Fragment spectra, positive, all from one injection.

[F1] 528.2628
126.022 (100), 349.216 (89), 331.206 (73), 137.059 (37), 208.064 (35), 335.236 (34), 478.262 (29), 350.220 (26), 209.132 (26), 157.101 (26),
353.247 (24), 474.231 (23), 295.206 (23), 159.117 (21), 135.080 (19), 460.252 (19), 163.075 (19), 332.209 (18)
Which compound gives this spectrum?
Likely formula C26H41NO8S ([M+H]+, ion C26H42NO8S+). Class: Steroids and steroid derivatives. Retention 206 s.
Chance of each structure for C26H41NO8S [M+H]+: CC(CCC(=O)NCCS(=O)(=O)O)C1CCC2C3C(=O)CC4CC(O)CC(=O)C4(C)C3CC(O)C12C (in silico) 0.13; not listed 0.87
Peak assignments: 474.231: C26H36NO5S+ (3 H2O lost); 353.247: C24H33O2+ (C2H9NO6S lost); 349.216: C24H29O2+ (C2H13NO6S lost); 335.236: C24H31O+ (C2H11NO7S lost); 331.206: C24H27O+ (C2H15NO7S lost); 295.206: C21H27O+; 209.132: C16H17+; 208.064: C7H14NO4S+; 163.075: C10H11O2+; 159.117: C12H15+; 157.101: C12H13+; 137.059: C8H9O2+; 135.080: C9H11O+; 126.022: C2H8NO3S+

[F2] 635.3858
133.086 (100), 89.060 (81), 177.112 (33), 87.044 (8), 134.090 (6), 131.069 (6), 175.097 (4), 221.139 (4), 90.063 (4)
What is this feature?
[M+H]+ of C28H58O15, probably HO-PEG14-OH, OCCOCCOCCOCCOCCOCCOCCOCCOCCOCCOCCOCCOCCOCCO. Retention 210 s.
Chance of each structure for C28H58O15 [M+H]+: HO-PEG14-OH, OCCOCCOCCOCCOCCOCCOCCOCCOCCOCCOCCOCCOCCOCCO 0.82; not listed 0.18
Peak assignments: 221.139: C10H21O5+ (piece *CCOCCOCCOCCOCCO); 177.112: C8H17O4+ (piece *CCOCCOCCOCCO); 175.097: C8H15O4+; 133.086: C6H13O3+ (piece *CCOCCOCCO); 89.060: C4H9O2+ (piece *CCOCCO); 87.044: C4H7O2+

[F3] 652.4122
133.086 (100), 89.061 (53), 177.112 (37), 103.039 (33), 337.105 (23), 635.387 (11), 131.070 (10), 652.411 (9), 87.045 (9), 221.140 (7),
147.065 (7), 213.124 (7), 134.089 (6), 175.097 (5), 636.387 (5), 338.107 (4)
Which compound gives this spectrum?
[M+NH4]+ of C28H58O15, probably HO-PEG14-OH, OCCOCCOCCOCCOCCOCCOCCOCCOCCOCCOCCOCCOCCOCCO. Class: Organooxygen compounds. Retention 210 s.
Chance of each structure for C28H58O15 [M+NH4]+: HO-PEG14-OH, OCCOCCOCCOCCOCCOCCOCCOCCOCCOCCOCCOCCOCCOCCO 0.83; not listed 0.17
Peak assignments: 652.411: C28H62NO15+ (precursor); 635.387: C28H59O15+ (NH3 lost); 177.112: C8H17O4+ (piece *CCOCCOCCOCCO); 175.097: C8H15O4+; 147.065: C6H11O4+; 133.086: C6H13O3+ (piece *CCOCCOCCO); 131.070: C6H11O3+; 103.039: C4H7O3+; 89.061: C4H9O2+ (piece *CCOCCO); 87.045: C4H7O2+

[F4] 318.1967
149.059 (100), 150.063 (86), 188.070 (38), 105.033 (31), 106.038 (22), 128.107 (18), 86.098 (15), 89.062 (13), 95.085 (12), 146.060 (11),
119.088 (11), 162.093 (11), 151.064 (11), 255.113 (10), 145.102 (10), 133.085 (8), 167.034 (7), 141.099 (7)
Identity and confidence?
Small ions: 95.085 C7H11+. Retention 210 s.

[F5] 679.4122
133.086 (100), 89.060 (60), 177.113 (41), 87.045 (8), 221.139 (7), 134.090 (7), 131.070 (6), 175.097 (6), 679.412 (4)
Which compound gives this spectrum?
[M+H]+ of C30H62O16; best candidate, uncertain: HO-PEG15-OH, OCCOCCOCCOCCOCCOCCOCCOCCOCCOCCOCCOCCOCCOCCOCCO. Retention 212 s.
Chance of each structure for C30H62O16 [M+H]+: HO-PEG15-OH, OCCOCCOCCOCCOCCOCCOCCOCCOCCOCCOCCOCCOCCOCCOCCO 0.69; not listed 0.31
Peak assignments: 679.412: C30H63O16+ (precursor); 221.139: C10H21O5+; 177.113: C8H17O4+; 175.097: C8H15O4+; 133.086: C6H13O3+; 131.070: C6H11O3+; 89.060: C4H9O2+; 87.045: C4H7O2+

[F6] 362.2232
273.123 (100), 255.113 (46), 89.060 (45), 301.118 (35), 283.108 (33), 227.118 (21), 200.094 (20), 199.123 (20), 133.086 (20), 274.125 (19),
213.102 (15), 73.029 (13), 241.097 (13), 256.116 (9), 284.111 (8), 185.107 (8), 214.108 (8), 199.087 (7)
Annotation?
Small ions: 133.086 C6H13O3+. Possible markers: 133.086 (polyethylene glycol unit). Retention 218 s.

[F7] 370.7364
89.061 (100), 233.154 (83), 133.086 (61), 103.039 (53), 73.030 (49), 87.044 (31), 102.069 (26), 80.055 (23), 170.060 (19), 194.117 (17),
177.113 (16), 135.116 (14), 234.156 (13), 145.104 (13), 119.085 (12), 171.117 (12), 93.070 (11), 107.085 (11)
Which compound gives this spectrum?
Small ions: 133.086 C6H13O3+, 107.085 C8H11+, 103.039 C4H7O3+, 93.070 C7H9+, 87.044 C4H7O2+. Possible markers: 133.086 (polyethylene glycol unit). Retention 218 s.

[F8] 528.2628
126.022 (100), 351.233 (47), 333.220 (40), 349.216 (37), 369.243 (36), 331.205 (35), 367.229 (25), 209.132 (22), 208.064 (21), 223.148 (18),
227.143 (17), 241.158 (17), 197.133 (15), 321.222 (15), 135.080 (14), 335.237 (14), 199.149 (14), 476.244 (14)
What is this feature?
Tentative composition C26H42NO8S+. Retention 220 s.
Peak assignments: 476.244: C23H40O8S+•; 369.243: C24H33O3+ (C2H9NO5S lost); 351.233: C24H31O2+ (C2H11NO6S lost); 349.216: C24H29O2+ (C2H13NO6S lost); 335.237: C24H31O+ (C2H11NO7S lost); 321.222: C23H29O+; 241.158: C17H21O+; 227.143: C16H19O+; 223.148: C17H19+; 208.064: C7H14NO4S+; 199.149: C15H19+; 197.133: C15H17+; 135.080: C9H11O+; 126.022: C2H8NO3S+

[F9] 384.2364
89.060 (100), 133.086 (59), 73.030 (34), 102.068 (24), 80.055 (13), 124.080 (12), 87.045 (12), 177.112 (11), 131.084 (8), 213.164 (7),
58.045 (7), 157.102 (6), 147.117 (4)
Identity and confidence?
Small ions: 157.102 C12H13+, 133.086 C6H13O3+, 89.060 C4H9O2+. Possible markers: 133.086 (polyethylene glycol unit), 89.060 (polyethylene glycol unit). Retention 221 s.

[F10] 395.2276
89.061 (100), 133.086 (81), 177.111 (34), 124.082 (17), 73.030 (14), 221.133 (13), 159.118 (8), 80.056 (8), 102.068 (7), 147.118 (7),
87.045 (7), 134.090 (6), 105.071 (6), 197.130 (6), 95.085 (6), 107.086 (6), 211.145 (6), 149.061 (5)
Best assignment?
Reads as magnesium adduct ion (MgC18H33N3O5+). Retention 221 s.

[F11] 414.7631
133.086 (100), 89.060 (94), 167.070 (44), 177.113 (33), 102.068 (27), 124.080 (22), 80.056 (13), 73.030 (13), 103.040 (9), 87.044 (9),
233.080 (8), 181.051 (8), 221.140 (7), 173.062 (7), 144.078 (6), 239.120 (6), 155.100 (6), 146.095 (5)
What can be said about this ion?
Small ions: 133.086 C6H13O3+, 89.060 C4H9O2+, 87.044 C4H7O2+. Possible markers: 133.086 (polyethylene glycol unit), 89.060 (polyethylene glycol unit). Retention 224 s.

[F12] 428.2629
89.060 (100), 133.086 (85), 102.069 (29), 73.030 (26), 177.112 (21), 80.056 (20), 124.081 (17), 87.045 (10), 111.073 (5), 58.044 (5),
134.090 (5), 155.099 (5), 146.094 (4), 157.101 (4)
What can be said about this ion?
Tentative formulas, best first: C22H38NO7+ (score 0.18, explains 45%). Small ions: 133.086 C6H13O3+, 89.060 C4H9O2+. Possible markers: 133.086 (polyethylene glycol unit), 89.060 (polyethylene glycol unit). Retention 226 s.

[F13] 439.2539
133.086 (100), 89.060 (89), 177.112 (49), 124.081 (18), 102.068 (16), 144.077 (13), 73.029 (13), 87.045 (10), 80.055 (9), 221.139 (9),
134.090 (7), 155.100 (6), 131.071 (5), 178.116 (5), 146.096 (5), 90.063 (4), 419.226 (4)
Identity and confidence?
Tentative formulas, best first: C20H39O10+ (score 0.73, explains 54%). The first would be C20H38O10 as [M+H]+. If C20H39O10+: main product ions: 221.139 C10H21O5+, 177.112 C8H17O4+, 133.086 C6H13O3+, 131.071 C6H11O3+, 89.060 C4H9O2+, 87.045 C4H7O2+, 73.029 C3H5O2+. Retention 226 s.

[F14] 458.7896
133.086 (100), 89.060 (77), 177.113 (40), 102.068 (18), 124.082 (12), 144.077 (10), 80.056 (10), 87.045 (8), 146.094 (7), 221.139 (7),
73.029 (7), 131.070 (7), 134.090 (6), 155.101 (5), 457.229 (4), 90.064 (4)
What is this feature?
Small ions: 144.077 C5H10N3O2+, 133.086 C6H13O3+, 131.070 C6H11O3+. Possible markers: 133.086 (polyethylene glycol unit). Retention 229 s.

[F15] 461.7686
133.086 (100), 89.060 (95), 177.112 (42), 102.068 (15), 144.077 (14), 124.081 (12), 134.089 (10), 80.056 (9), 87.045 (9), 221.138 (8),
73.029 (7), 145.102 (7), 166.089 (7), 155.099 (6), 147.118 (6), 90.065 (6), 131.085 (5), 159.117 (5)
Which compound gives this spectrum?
Small ions: 159.117 C12H15+, 144.077 C5H10N3O2+, 133.086 C6H13O3+, 131.085 C10H11+, 89.060 C4H9O2+, 73.029 C3H5O2+. Possible markers: 133.086 (polyethylene glycol unit), 89.060 (polyethylene glycol unit). Retention 231 s.

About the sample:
Sample origin: Homo sapiens
Acquired on: maXis
Preparation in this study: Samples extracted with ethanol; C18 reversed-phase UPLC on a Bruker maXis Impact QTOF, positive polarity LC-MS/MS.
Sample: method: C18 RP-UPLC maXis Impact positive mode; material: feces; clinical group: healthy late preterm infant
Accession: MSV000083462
